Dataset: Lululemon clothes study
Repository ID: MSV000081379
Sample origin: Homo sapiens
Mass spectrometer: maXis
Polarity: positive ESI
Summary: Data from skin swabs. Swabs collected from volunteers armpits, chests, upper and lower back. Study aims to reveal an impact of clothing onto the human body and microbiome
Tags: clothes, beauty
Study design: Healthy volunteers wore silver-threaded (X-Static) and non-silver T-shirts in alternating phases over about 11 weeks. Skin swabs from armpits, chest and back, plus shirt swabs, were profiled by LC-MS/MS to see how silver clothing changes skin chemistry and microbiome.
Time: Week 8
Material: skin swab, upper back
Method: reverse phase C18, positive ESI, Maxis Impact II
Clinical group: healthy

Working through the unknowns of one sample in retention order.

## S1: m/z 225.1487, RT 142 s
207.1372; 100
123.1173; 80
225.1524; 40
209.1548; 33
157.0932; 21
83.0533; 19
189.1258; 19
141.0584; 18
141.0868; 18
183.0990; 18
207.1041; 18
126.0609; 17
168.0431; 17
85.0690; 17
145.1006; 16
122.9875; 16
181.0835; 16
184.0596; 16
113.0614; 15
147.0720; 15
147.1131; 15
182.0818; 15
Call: Composition C13H21O3+; not identified further. Some main peaks are unassigned, so the spectrum may be mixed.

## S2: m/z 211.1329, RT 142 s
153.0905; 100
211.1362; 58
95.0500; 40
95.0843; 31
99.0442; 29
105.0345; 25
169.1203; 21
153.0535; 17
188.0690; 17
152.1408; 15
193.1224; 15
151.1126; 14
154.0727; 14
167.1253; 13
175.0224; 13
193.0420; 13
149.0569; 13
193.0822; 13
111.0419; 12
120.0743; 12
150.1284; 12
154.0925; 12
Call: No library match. Ranked ion formulas (unconfirmed): C12H19O3+ 0.82. Under C12H19O3+: assigned ions: 193.1224 C12H17O2+, 153.0905 C9H13O2+, 153.0535 C8H9O3+, 151.1126 C10H15O+, 105.0345 C7H5O+, 99.0442 C5H7O2+, 95.0843 C7H11+, 95.0500 C6H7O+. Neutral losses: H2O to 193.1224, C2H4O2 to 151.1126.

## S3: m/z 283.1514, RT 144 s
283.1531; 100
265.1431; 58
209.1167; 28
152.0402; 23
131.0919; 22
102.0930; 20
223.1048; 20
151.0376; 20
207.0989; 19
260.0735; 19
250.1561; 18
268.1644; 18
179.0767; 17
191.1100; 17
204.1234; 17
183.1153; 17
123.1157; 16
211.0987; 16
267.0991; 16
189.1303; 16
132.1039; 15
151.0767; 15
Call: Tentative composition C15H23O5+. This scan alone may not settle the call.

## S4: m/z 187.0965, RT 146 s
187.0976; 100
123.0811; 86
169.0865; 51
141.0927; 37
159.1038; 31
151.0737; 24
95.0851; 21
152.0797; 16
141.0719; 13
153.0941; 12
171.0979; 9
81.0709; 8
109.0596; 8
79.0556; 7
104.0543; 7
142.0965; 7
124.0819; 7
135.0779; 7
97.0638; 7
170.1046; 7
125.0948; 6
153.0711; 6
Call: Ion C9H15O4+, likely [M+H]+ of C9H14O4; structure open.
Peaks:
- m/z 79.0556 C6H7+ loss of C3H8O4
- m/z 81.0709 C6H9+ loss of C3H6O4
- m/z 95.0851 C7H11+ loss of C2H4O4
- m/z 97.0638 C6H9O+ loss of C3H6O3
- m/z 123.0811 C8H11O+ loss of CH2O2 + H2O
- m/z 125.0948 C8H13O+ loss of CH2O3
- m/z 141.0927 C8H13O2+ loss of CH2O2
- m/z 151.0737 C9H11O2+ loss of 2 H2O
- m/z 169.0865 C9H13O3+ loss of H2O
- m/z 187.0976 C9H15O4+ precursor

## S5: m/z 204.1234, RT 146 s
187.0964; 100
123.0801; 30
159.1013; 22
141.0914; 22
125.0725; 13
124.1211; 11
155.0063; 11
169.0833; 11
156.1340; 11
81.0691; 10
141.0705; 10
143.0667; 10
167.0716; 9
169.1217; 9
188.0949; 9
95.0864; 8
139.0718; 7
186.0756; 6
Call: Tentative composition C9H18NO4+.
Peaks:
- m/z 81.0691 C6H9+ loss of C3H9NO4
- m/z 95.0864 C7H11+ loss of C2H7NO4
- m/z 123.0801 C8H11O+ loss of CH7NO3
- m/z 141.0914 C8H13O2+ loss of CH5NO2
- m/z 159.1013 C8H15O3+ loss of CH3NO
- m/z 187.0964 C9H15O4+ loss of NH3

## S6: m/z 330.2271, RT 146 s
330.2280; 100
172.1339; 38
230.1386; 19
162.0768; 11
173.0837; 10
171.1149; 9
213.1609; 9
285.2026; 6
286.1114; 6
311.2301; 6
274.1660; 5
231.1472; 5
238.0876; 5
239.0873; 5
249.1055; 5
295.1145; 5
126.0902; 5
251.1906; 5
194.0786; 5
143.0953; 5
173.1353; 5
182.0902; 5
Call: Tentative composition C17H32NO5+. This scan alone may not settle the call.

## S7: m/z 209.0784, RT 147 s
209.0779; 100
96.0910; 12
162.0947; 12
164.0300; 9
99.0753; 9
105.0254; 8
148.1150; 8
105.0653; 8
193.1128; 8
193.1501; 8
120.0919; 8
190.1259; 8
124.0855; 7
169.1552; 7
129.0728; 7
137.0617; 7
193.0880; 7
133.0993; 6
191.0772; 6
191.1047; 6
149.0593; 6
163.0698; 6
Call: Tentative composition C9H14NaO4+. This scan alone may not settle the call.

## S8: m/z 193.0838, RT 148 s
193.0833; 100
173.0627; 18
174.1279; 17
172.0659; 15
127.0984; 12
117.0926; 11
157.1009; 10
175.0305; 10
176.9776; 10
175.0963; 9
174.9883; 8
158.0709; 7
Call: Tentative composition C9H14NaO3+. This scan alone may not settle the call.

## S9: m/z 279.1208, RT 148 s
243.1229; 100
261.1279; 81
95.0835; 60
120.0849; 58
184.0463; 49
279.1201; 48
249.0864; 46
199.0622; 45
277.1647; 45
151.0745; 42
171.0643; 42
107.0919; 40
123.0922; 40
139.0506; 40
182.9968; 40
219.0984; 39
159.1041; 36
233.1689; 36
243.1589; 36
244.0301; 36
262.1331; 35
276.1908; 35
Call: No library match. No formula scored well. Neutral losses: C2H4O2 to 219.0984.

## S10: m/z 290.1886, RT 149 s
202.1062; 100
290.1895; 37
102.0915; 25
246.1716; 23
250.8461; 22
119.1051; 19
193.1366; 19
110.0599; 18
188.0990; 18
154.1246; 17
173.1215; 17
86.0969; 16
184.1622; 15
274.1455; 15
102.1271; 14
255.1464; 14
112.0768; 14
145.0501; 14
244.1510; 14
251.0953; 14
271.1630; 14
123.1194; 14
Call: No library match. No formula scored well. Low-mass fragments fit 154.1246 C9H16NO+, 119.1051 C6H15O2+, 102.1271 C6H16N+, 86.0969 C5H12N+. Often a marker: 86.0969 (leucine or isoleucine immonium); isomers are possible.

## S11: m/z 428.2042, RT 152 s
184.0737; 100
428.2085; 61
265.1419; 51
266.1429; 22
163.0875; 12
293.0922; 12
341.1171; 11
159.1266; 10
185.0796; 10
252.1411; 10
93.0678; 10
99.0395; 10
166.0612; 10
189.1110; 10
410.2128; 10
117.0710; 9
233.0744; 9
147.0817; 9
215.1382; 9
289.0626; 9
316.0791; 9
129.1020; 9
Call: A weak lead: LPC 9:1;O2, C17H34NO9P, [M+H]+. This scan alone may not settle the call.
Peaks:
- m/z 117.0710 C9H9+
- m/z 147.0817 C10H11O+
- m/z 166.0612 C5H13NO3P+
- m/z 189.1110 C9H17O4+
- m/z 265.1419 C15H21O4+ loss of C2H14NO5P
- m/z 316.0791 C9H19NO9P+ loss of C8H16
- m/z 428.2085 C17H35NO9P+ precursor

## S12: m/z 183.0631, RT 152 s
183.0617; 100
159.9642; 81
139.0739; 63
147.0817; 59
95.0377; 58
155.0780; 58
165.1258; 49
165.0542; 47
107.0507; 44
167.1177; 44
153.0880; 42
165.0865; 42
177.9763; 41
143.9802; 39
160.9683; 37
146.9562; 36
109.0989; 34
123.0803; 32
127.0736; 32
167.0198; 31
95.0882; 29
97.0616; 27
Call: Tentative composition C9H11O4+. This scan alone may not settle the call.

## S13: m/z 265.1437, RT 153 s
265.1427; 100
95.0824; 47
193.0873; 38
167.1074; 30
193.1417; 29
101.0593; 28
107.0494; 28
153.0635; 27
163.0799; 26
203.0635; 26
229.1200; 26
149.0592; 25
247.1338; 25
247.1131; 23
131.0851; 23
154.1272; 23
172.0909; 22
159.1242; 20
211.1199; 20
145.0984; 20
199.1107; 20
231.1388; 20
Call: Composition C15H21O4+; not identified further. Some main peaks are unassigned, so the spectrum may be mixed.

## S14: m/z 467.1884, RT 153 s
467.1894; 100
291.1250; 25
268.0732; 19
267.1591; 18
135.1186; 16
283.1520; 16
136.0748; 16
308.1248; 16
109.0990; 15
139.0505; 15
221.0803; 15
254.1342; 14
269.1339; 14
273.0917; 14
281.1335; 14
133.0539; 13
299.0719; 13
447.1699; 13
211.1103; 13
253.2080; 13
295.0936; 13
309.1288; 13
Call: Ion C21H32NaO10+, likely [M+Na]+ of C21H32O10; structure open. Another ion of the same compound would help confirm this.
Peaks:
- m/z 135.1186 C10H15+
- m/z 269.1339 C12H22NaO5+ loss of C9H10O5
- m/z 273.0917 C10H18NaO7+ loss of C11H14O3
- m/z 281.1335 C13H22NaO5+ loss of C8H10O5
- m/z 291.1250 C16H19O5+ loss of C5H13NaO5
- m/z 295.0936 C18H15O4+ loss of C3H17NaO6
- m/z 299.0719 C11H16NaO8+ loss of C10H16O2
- m/z 309.1288 C14H22NaO6+ loss of C7H10O4

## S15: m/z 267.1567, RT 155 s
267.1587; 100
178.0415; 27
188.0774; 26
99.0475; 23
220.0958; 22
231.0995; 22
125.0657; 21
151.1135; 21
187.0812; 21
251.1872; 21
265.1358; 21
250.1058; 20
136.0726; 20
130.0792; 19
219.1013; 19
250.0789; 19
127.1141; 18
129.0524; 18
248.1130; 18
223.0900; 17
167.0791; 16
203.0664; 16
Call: Tentative composition C15H23O4+. This scan alone may not settle the call. Some main peaks are unassigned, so the spectrum may be mixed.

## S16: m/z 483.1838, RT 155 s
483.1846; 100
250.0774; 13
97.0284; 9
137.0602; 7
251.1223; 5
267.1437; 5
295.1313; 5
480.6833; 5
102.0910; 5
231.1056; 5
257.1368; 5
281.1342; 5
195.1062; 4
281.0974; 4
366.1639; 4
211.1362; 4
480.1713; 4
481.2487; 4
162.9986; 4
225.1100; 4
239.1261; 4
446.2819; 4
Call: Tentatively CC(CCc1ccc(O)cc1)OC1OC(COC2OCC(O)(CO)C2O)C(O)C(O)C1O or a related isomer (C21H32O11, [M+Na]+). Another ion of the same compound would help confirm this.
Peaks:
- m/z 97.0284 C5H5O2+
- m/z 137.0602 C8H9O2+
- m/z 162.9986 C6H4NaO4+
- m/z 267.1437 C11H23O7+
- m/z 281.0974 C12H18NaO6+
- m/z 281.1342 C13H22NaO5+
- m/z 295.1313 C19H19O3+ loss of C2H13NaO8
- m/z 483.1846 C21H32NaO11+ precursor

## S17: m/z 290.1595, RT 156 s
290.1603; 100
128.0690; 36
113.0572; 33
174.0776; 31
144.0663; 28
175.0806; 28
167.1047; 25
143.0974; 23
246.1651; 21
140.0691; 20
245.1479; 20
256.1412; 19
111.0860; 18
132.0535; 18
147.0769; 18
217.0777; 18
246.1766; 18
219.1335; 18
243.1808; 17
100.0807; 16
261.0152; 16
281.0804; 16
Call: Tentative composition C13H24NO6+. Another ion of the same compound would help confirm this. Some main peaks are unassigned, so the spectrum may be mixed.

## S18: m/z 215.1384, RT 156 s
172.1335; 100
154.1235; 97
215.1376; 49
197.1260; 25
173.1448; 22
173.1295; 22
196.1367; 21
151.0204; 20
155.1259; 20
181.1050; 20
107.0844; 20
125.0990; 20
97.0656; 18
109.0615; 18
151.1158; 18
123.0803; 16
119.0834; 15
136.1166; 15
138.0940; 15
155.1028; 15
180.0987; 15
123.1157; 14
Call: Tentative composition C10H19N2O3+.
Peaks:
- m/z 97.0656 C6H9O+ loss of C4H10N2O2
- m/z 107.0844 C8H11+ loss of C2H8N2O3
- m/z 109.0615 C2H9N2O3+ loss of C8H10
- m/z 119.0834 C4H11N2O2+ loss of C6H8O
- m/z 123.0803 C8H11O+ loss of C2H8N2O2
- m/z 123.1157 C9H15+ loss of CH4N2O3
- m/z 154.1235 C9H16NO+ loss of CH3NO2
- m/z 172.1335 C9H18NO2+ loss of HNCO
- m/z 173.1295 C8H17N2O2+ loss of C2H2O
- m/z 215.1376 C10H19N2O3+ precursor
Chance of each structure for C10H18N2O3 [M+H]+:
- Dethiobiotin, CC1NC(=O)NC1CCCCCC(=O)O (16%)
- something else (84%)

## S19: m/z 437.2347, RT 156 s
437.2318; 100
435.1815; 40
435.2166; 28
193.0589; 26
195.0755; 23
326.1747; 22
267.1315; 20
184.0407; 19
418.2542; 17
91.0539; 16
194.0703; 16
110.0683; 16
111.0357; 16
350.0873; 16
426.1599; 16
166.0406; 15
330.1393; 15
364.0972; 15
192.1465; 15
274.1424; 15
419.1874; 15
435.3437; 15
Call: Composition C18H38NaO10+; not identified further. Another ion of the same compound would help confirm this.

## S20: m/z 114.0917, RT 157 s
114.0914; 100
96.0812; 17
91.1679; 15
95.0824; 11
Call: Ion C6H12NO+, likely [M+H]+ of C6H11NO; structure open.

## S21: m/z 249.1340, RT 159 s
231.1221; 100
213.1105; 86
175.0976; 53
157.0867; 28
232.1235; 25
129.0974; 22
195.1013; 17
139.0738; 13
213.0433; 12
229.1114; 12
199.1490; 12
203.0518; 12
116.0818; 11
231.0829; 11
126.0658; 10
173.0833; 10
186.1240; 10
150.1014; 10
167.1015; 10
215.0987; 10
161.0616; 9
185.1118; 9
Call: A weak lead: MG 8:1;O2, C11H20O6, [M+H]+.
Peaks:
- m/z 139.0738 C8H11O2+ loss of C3H10O4
- m/z 157.0867 C8H13O3+ loss of C3H8O3
- m/z 161.0616 C10H9O2+ loss of CH12O4
- m/z 175.0976 C8H15O4+ loss of C3H6O2
- m/z 195.1013 C11H15O3+ loss of 3 H2O
- m/z 213.1105 C11H17O4+ loss of 2 H2O
- m/z 231.1221 C11H19O5+ loss of H2O

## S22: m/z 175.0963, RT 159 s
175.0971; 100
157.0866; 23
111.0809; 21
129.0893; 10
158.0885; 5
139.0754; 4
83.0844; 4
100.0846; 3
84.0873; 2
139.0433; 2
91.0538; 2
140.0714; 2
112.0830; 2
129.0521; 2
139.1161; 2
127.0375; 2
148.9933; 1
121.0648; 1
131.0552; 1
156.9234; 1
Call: Tentatively Suberic acid, O=C(O)CCCCCCC(=O)O (C8H14O4, [M+H]+).
Peaks:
- m/z 83.0844 C6H11+ loss of C2H4O4
- m/z 91.0538 C7H7+ loss of CH8O4
- m/z 111.0809 C7H11O+ loss of CH2O2 + H2O
- m/z 121.0648 C8H9O+ loss of 3 H2O
- m/z 127.0375 C6H7O3+ loss of C2H8O
- m/z 129.0893 C7H13O2+ loss of CH2O2
- m/z 139.0754 C8H11O2+ loss of 2 H2O
- m/z 157.0866 C8H13O3+ loss of H2O
- m/z 175.0971 C8H15O4+ precursor
Chance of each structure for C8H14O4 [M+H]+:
- Suberic acid, O=C(O)CCCCCCC(=O)O (58%)
- something else (42%)
